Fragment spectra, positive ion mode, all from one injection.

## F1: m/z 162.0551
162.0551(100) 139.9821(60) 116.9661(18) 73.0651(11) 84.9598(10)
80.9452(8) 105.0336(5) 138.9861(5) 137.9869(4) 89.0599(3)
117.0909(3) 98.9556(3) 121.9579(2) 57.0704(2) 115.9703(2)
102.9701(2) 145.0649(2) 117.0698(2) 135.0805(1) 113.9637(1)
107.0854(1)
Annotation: Ion formula probably C9H8NO2+. A better scan would help confirm this. Retention 125 s.

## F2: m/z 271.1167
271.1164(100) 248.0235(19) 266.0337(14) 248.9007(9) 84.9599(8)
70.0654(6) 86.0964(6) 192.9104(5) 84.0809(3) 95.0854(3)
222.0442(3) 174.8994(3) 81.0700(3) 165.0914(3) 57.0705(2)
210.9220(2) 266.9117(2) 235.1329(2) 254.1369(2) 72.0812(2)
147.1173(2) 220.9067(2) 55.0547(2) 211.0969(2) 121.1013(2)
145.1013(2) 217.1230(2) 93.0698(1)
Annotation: Mass differences fit C6H8O6 to 95.0854. By mass alone: 147.1173 C11H15+, 145.1013 C11H13+, 121.1013 C9H13+, 95.0854 C7H11+, 93.0698 C7H9+, 86.0964 C5H12N+, 84.0809 C5H10N+, 81.0700 C6H9+, 72.0812 C4H10N+, 70.0654 C4H8N+, 57.0705 C4H9+, 55.0547 C4H7+. Often a marker: 86.0964 (leucine or isoleucine immonium), 84.0809 (lysine or pipecolate immonium), 70.0654 (proline immonium); isomers are possible. Retention 125 s.

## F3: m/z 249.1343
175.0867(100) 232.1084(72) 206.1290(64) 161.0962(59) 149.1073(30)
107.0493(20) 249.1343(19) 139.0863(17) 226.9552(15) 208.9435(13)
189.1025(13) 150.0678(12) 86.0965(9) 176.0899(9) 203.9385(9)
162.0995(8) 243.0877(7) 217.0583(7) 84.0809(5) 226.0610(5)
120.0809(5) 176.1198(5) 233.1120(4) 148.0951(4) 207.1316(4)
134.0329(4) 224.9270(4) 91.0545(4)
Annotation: Ion formula probably C11H21O6+. A better scan would help confirm this. Much of the strong signal is not assigned to this ion. Retention 125 s.

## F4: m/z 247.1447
247.1441(100)[C14H19N2O2+ precursor] 124.0870(18) 147.0916(11)[C9H11N2+] 130.0652(7)[C9H8N+] 101.0601(3)[C5H9O2+]
86.0964(3)[C5H12N+] 120.0807(3)[C8H10N+] 55.0548(2)[C4H7+] 225.0926(2) 91.0541(2)[C7H7+]
84.0809(2)[C5H10N+] 155.1176(1)[C8H15N2O+ loss of C6H4O] 132.0808(1)[C9H10N+] 224.9280(1) 133.1013(1)[C10H13+]
148.1118(1)[C10H14N+ loss of C4H5NO2] 83.0493(1)[C5H7O+] 72.0810(1)[C4H10N+] 119.0857(1)[C9H11+] 57.0705(1)[C4H9+]
105.0696(1)[C8H9+] 70.0655(1) 112.1119(1) 201.1298(1) 193.1220(1)
95.0852(1) 201.0907(1) 147.1164(1)
Annotation: The ion is C14H19N2O2+. Retention 125 s.

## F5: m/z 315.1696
315.1701(100)[C18H23N2O3+ precursor] 215.1183(66)[C13H15N2O+] 149.0599(49)[C9H9O2+] 101.0598(44)[C5H9O2+] 86.0966(35)[C5H12N+]
55.0547(25)[C4H7+] 83.0494(15)[C5H7O+] 70.0655(13)[C4H8N+] 72.0811(12)[C4H10N+] 187.1116(11)[C13H15O+]
84.0808(10)[C5H10N+] 114.0664(9) 109.0761(9)[C6H9N2+] 123.0437(9)[C7H7O2+] 216.1208(6)
179.0805(6)[C9H11N2O2+] 105.0701(6)[C8H9+] 297.1864(5) 107.0492(5)[C7H7O+] 129.1019(4)[C6H13N2O+]
133.1016(4)[C10H13+] 119.0856(4)[C9H11+] 84.0444(4)[C4H6NO+] 105.0336(4)[C7H5O+] 261.1454(4)
120.0808(4)[C8H10N+] 131.0855(3)[C10H11+] 297.2180(3)
Annotation: Ion formula probably C18H23N2O3+. This spectrum alone may not be enough to confirm it. Retention 125 s.

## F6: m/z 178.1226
178.1227(100)[C11H16NO+ precursor] 119.0492(43)[C8H7O+ loss of C3H9N] 58.0656(19)[C3H8N+] 91.0543(9)[C7H7+ loss of C4H9NO] 128.9508(6)
146.9615(5) 120.0525(4) 149.0233(3) 135.9454(3) 55.9350(2)
153.9562(2) 59.0497(2)[C3H7O+] 59.0734(2) 155.9748(2) 88.9684(2)
105.0339(2) 121.1012(1) 125.9612(1) 119.0856(1) 158.9615(1)
107.0856(1) 133.0650(1) 73.0287(1) 133.1009(1) 161.0963(1)
95.0855(1)
Annotation: [M]+ of C11H16NO; best candidate, uncertain: trimethyl(phenacyl)azanium, C[N+](C)(C)CC(=O)c1ccccc1. Retention 126 s.
Structure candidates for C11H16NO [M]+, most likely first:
trimethyl(phenacyl)azanium, C[N+](C)(C)CC(=O)c1ccccc1 0.63
other 0.37

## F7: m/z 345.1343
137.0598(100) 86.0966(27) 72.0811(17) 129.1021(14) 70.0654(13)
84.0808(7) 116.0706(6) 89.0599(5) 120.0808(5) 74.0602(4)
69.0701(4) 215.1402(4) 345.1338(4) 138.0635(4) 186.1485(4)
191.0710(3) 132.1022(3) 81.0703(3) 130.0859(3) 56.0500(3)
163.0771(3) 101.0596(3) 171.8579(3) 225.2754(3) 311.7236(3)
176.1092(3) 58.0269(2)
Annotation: By mass alone: 120.0808 C8H10N+, 116.0706 C5H10NO2+, 89.0599 C4H9O2+, 86.0966 C5H12N+, 84.0808 C5H10N+, 72.0811 C4H10N+, 70.0654 C4H8N+. Often a marker: 86.0966 (leucine or isoleucine immonium); isomers are possible. Retention 126 s.

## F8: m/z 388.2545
89.0598(100)[C4H9O2+] 133.0859(63)[C6H13O3+] 371.2276(26)[C16H35O9+ loss of NH3] 177.1122(19)[C8H17O4+] 86.0965(7)
372.2311(6) 134.0893(4) 90.0631(4) 87.0443(4) 173.1286(4)
327.2017(3) 283.1740(3) 221.1379(3) 178.1156(2) 189.1233(2)
Annotation: Likely Octaethylene glycol, OCCOCCOCCOCCOCCOCCOCCOCCO (C16H34O9, [M+NH4]+). Class: Organooxygen compounds. Retention 126 s.
Structure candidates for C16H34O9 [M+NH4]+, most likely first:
Octaethylene glycol, OCCOCCOCCOCCOCCOCCOCCOCCO 0.72
other 0.28

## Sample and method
Species: Rattus norvegicus
MS platform: Q Exactive
Material: feces
Project: ONR RatStudy
Accession: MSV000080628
